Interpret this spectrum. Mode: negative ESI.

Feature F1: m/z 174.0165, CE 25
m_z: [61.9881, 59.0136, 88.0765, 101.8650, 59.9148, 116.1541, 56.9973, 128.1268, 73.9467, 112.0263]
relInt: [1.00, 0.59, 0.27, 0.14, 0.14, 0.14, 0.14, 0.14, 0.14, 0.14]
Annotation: Formula candidates: C4H4N3O5- 0.37. RT = 472 s

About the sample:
Source: Mus musculus
Instrument: Thermo Scientific Orbitrap Fusion
Study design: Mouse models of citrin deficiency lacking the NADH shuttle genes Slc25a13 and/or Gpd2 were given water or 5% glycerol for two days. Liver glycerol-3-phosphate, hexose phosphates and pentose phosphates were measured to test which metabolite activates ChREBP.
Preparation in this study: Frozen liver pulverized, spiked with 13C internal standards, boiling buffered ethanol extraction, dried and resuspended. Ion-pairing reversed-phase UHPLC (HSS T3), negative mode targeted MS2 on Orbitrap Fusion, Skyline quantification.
Time: 2 days
Material: liver
Method: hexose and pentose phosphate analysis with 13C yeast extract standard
Genotype: Slc25a13 knockout
Treatment: 5% glycerol in drinking water
Study: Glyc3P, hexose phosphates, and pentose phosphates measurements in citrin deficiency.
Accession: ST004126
